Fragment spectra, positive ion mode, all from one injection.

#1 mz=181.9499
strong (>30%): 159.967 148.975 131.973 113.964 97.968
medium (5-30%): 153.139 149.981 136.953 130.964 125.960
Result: Likely inorganic or metal-containing ion. Confidence 0.80. RT = 57 s

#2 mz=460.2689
strong (>30%): 135.080 119.085
medium (5-30%): 281.131 136.083 129.054 120.088 108.092 107.087
weak (<5%): 119.041 111.041
Result: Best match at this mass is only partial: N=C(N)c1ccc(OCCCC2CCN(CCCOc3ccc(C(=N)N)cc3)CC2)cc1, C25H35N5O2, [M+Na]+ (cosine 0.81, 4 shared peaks). By mass alone: 107.087 C8H11+. RT = 324 s

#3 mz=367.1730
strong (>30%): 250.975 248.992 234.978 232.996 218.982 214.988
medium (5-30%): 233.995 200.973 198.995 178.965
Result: Reads as iron adduct ion (FeC15H35O6+). Confidence 0.82. RT = 353 s

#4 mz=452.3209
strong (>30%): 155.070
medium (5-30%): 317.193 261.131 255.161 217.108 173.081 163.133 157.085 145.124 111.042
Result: Fragment formulas: 217.108 C10H17O5+, 173.081 C8H13O4+, 163.133 C8H19O3+, 157.085 C8H13O3+, 155.070 C8H11O3+. [M+NH4]+ of C22H42O8; probably Bis[2-(2-butoxyethoxy)ethyl] hexandioate, CCCCOCCOCCOC(=O)CCCCC(=O)OCCOCCOCCCC or a near isomer. Confidence 0.76. RT = 368 s.
Candidates for C22H42O8 [M+NH4]+, with the chance of each: Bis[2-(2-butoxyethoxy)ethyl] hexandioate, CCCCOCCOCCOC(=O)CCCCC(=O)OCCOCCOCCCC 0.46 | bis[2-[2-(2-methylpropoxy)ethoxy]ethyl] hexanedioate, CC(C)COCCOCCOC(=O)CCCCC(=O)OCCOCCOCC(C)C 0.08 | bis[2-(2-butoxyethoxy)ethyl] 2-propylpropanedioate, CCCCOCCOCCOC(=O)C(CCC)C(=O)OCCOCCOCCCC 0.05 | CC(C)(C)OCCOCCOC(=O)CCCCC(=O)OCCOCCOC(C)(C)C 0.03 | bis[2-(2-butoxyethoxy)ethyl] 3-methylpentanedioate, CCCCOCCOCCOC(=O)CC(C)CC(=O)OCCOCCOCCCC 0.03 | not listed 0.35

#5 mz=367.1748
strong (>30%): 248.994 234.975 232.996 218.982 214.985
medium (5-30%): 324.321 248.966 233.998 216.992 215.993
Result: Reads as iron adduct ion (FeC15H35O6+). Confidence 0.82. RT = 379 s

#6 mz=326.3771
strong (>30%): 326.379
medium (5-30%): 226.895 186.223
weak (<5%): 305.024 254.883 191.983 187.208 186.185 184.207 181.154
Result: Fragment formulas: 186.223 C12H28N+, 184.207 C12H26N+. [M]+ of C22H48N; a weak lead is Didecyl-dimethylammonium, CCCCCCCCCC[N+](C)(C)CCCCCCCCCC or something close to it. RT = 408 s

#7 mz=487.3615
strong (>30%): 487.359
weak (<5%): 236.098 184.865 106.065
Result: Ion formula probably C25H52NaO7+. Another ion of the same compound would help confirm this. RT = 418 s

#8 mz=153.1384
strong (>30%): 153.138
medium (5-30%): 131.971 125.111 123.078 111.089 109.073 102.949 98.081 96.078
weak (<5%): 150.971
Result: Composition C9H17N2+; not identified further. RT = 422 s

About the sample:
Source given for the study: animalia
Instrument: maXis
Preparation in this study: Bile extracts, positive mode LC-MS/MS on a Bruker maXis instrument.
Method: positive mode LC-MS/MS, maXis
Material: feces
Title: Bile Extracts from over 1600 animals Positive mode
Tags: Bile Acids, Animals, Bile Salts
MassIVE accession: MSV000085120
